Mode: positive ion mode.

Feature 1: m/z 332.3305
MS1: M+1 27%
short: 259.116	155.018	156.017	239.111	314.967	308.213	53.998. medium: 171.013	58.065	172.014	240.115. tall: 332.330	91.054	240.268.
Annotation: [M]+ of C23H42N; a weak lead is Benzyl-dimethyl-tetradecylammonium, CCCCCCCCCCCCCC[N+](C)(C)Cc1ccccc1 or something close to it. It comes off at 479 s.
Possible structures for C23H42N [M]+ (probability): Benzyl-dimethyl-tetradecylammonium, CCCCCCCCCCCCCC[N+](C)(C)Cc1ccccc1 0.62; none of these 0.38
Assigned peaks: 58.065 C3H8N+; 91.054 C7H7+; 240.268 C16H34N+ (C7H8 lost); 332.330 C23H42N+ precursor

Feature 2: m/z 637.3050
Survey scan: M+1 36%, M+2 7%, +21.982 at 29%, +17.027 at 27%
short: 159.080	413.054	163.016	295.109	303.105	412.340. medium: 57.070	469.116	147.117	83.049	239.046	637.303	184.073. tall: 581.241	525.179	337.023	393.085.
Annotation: [M+H]+ of C33H50O8P2; best candidate, uncertain: CC(C)(C)c1ccc(OP2(=O)OCC3(CO2)COP(=O)(Oc2ccc(C(C)(C)C)cc2C(C)(C)C)OC3)c(C(C)(C)C)c1. Likely class: Organic phosphoric acids and derivatives. It comes off at 480 s.
Possible structures for C33H50O8P2 [M+H]+ (probability): CC(C)(C)c1ccc(OP2(=O)OCC3(CO2)COP(=O)(Oc2ccc(C(C)(C)C)cc2C(C)(C)C)OC3)c(C(C)(C)C)c1 0.65; none of these 0.35
Assigned peaks: 57.070 C4H9+; 83.049 C5H7O+; 147.117 C11H15+; 239.046 C11H12O4P+; 337.023 C11H15O8P2+; 393.085 C15H23O8P2+; 469.116 C21H27O8P2+ (C12H24 lost); 525.179 C25H35O8P2+ (C8H16 lost); 581.241 C29H43O8P2+ (C4H8 lost); 637.303 C33H51O8P2+ precursor

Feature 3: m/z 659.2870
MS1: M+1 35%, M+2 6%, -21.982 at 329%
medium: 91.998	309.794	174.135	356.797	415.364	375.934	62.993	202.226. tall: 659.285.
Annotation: Best ion formula, uncertain: C33H50NaO8P2+. Another ion of the same compound would help confirm this. It comes off at 480 s.

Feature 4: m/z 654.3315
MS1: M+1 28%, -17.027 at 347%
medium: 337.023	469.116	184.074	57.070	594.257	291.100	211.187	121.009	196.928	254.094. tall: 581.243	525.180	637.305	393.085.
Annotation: [M+NH4]+ of C33H50O8P2; best candidate, uncertain: CC(C)(C)c1ccc(OP2(=O)OCC3(CO2)COP(=O)(Oc2ccc(C(C)(C)C)cc2C(C)(C)C)OC3)c(C(C)(C)C)c1. It comes off at 481 s.
Possible structures for C33H50O8P2 [M+NH4]+ (probability): CC(C)(C)c1ccc(OP2(=O)OCC3(CO2)COP(=O)(Oc2ccc(C(C)(C)C)cc2C(C)(C)C)OC3)c(C(C)(C)C)c1 0.64; none of these 0.36
Assigned peaks: 57.070 C4H9+; 184.074 C5H15NO4P+; 254.094 C12H17NO3P+; 291.100 C19H15O3+; 337.023 C11H15O8P2+; 393.085 C15H23O8P2+; 469.116 C21H27O8P2+ (C12H27N lost); 525.180 C25H35O8P2+ (C8H19N lost); 581.243 C29H43O8P2+ (C4H11N lost); 637.305 C33H51O8P2+ (NH3 lost)

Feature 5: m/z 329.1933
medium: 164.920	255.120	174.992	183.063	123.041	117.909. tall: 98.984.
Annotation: Candidate ion formulas, none certain: C15H30NaO6+ (66% of fragment height). The spectrum may be mixed. It comes off at 481 s.

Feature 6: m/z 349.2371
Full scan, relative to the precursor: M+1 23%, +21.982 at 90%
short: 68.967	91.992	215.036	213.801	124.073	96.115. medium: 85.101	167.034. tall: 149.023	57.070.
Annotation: [M+H]+ of C21H32O4; a weak lead is 2-O-(8-methylnonyl) 1-O-propyl benzene-1,2-dicarboxylate, CCCOC(=O)c1ccccc1C(=O)OCCCCCCCC(C)C or something close to it. Likely class: Benzene and substituted derivatives. It comes off at 484 s.
Assigned peaks: 57.070 C4H9+; 85.101 C6H13+; 149.023 C8H5O3+; 167.034 C8H7O4+ (C13H26 lost)

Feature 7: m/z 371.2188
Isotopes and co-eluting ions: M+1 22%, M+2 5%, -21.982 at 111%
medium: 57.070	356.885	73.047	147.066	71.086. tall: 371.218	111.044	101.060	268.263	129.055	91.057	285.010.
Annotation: Reads as siloxane background ion. A better scan would help confirm this. It comes off at 484 s.

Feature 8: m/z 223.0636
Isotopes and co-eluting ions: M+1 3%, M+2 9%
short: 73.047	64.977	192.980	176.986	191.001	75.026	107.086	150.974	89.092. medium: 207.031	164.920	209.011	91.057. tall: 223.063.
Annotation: Reads as siloxane background ion. It comes off at 484 s.

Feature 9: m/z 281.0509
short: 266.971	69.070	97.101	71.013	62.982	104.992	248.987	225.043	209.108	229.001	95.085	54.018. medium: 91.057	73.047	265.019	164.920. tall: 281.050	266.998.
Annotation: Reads as siloxane background ion. It comes off at 485 s.

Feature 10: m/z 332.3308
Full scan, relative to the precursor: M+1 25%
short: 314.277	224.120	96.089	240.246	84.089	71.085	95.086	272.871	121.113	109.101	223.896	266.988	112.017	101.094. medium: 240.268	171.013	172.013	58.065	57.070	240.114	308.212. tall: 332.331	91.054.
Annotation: [M]+ of C23H42N; a weak lead is Benzyl-dimethyl-tetradecylammonium, CCCCCCCCCCCCCC[N+](C)(C)Cc1ccccc1 or something close to it. It comes off at 486 s.
Possible structures for C23H42N [M]+ (probability): Benzyl-dimethyl-tetradecylammonium, CCCCCCCCCCCCCC[N+](C)(C)Cc1ccccc1 0.59; none of these 0.41
Assigned peaks: 57.070 C4H9+; 58.065 C3H8N+; 71.085 C5H11+; 91.054 C7H7+; 95.086 C7H11+; 109.101 C8H13+; 240.268 C16H34N+ (C7H8 lost); 332.331 C23H42N+ precursor

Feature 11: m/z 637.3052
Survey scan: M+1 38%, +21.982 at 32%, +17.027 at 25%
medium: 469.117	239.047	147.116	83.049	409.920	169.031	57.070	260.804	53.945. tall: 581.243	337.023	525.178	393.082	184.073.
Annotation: [M+H]+ of C33H50O8P2; best candidate, uncertain: CC(C)(C)c1ccc(OP2(=O)OCC3(CO2)COP(=O)(Oc2ccc(C(C)(C)C)cc2C(C)(C)C)OC3)c(C(C)(C)C)c1. Likely class: Organic phosphoric acids and derivatives. It comes off at 487 s.
Possible structures for C33H50O8P2 [M+H]+ (probability): CC(C)(C)c1ccc(OP2(=O)OCC3(CO2)COP(=O)(Oc2ccc(C(C)(C)C)cc2C(C)(C)C)OC3)c(C(C)(C)C)c1 0.64; none of these 0.36
Assigned peaks: 57.070 C4H9+; 83.049 C5H7O+; 147.116 C11H15+; 184.073 C9H12O4+•; 239.047 C11H12O4P+; 337.023 C11H15O8P2+; 469.117 C21H27O8P2+ (C12H24 lost); 525.178 C25H35O8P2+ (C8H16 lost); 581.243 C29H43O8P2+ (C4H8 lost)

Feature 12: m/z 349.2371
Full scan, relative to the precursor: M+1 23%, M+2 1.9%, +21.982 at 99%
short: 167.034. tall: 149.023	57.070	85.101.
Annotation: [M+H]+ of C21H32O4; a weak lead is 2-O-(8-methylnonyl) 1-O-propyl benzene-1,2-dicarboxylate, CCCOC(=O)c1ccccc1C(=O)OCCCCCCCC(C)C or something close to it. Likely class: Benzene and substituted derivatives. It comes off at 490 s.
Assigned peaks: 57.070 C4H9+; 85.101 C6H13+; 149.023 C8H5O3+

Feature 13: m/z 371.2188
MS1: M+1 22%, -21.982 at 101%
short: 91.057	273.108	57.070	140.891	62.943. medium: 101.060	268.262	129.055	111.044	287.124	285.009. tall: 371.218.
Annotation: Best ion formula, uncertain: C21H32NaO4+. It comes off at 490 s.
Assigned peaks: 57.070 C4H9+; 101.060 C5H9O2+; 111.044 C6H7O2+; 129.055 C6H9O3+; 287.124 C15H20NaO4+ (C6H12 lost); 371.218 C21H32NaO4+ precursor

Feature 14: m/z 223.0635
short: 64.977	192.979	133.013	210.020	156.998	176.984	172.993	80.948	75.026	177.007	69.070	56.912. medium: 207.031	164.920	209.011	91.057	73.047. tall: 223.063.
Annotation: Reads as siloxane background ion. It comes off at 491 s.

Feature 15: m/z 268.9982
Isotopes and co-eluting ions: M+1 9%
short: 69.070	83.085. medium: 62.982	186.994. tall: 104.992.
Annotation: Reads as salt cluster ion (C6H9O6Na4+). It comes off at 491 s.

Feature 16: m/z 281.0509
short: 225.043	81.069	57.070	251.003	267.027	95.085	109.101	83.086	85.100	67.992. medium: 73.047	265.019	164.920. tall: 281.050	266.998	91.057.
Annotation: Reads as siloxane background ion. It comes off at 491 s.

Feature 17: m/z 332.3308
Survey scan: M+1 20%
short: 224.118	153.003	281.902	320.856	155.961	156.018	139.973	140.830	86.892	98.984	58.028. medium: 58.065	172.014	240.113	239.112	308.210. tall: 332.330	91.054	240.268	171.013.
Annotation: [M]+ of C23H42N; a weak lead is Benzyl-dimethyl-tetradecylammonium, CCCCCCCCCCCCCC[N+](C)(C)Cc1ccccc1 or something close to it. Likely class: Benzene and substituted derivatives. It comes off at 492 s.
Possible structures for C23H42N [M]+ (probability): Benzyl-dimethyl-tetradecylammonium, CCCCCCCCCCCCCC[N+](C)(C)Cc1ccccc1 0.61; none of these 0.39
Assigned peaks: 58.065 C3H8N+; 91.054 C7H7+; 240.268 C16H34N+ (C7H8 lost); 332.330 C23H42N+ precursor

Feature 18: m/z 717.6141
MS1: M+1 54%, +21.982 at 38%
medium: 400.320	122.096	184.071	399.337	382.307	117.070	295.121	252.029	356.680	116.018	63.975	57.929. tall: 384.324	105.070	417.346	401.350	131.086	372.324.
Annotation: Low-mass fragments fit 131.086 C10H11+, 122.096 C8H12N+, 117.070 C9H9+, 105.070 C8H9+. Candidate ion formulas, none certain: C44H81N2O5+ (81% of fragment height). It comes off at 497 s.

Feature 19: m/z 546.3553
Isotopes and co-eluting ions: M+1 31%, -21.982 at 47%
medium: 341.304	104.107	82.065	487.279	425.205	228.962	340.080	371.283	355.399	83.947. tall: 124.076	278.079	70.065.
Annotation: Tentatively the lipid PE 23:1 (C28H54NO8P, [M+H-H2O]+). Another ion of the same compound would help confirm this. It comes off at 497 s.
Assigned peaks: 70.065 C4H8N+; 82.065 C5H8N+; 104.107 C5H14NO+; 124.076 C7H10NO+; 278.079 C10H17NO6P+; 341.304 C21H41O3+

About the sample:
Source: Homo sapiens
Mass spectrometer: Thermo Q Exactive Orbitrap
Genotype: wild type
Strain: A549
Material: lung cancer cells
Time: 24 hours
Method: reversed phase C18, positive mode
This injection: chromatography: Reversed phase; Phenomenex Kinetex C18 (150 x 2.1mm,2.6um)
Title: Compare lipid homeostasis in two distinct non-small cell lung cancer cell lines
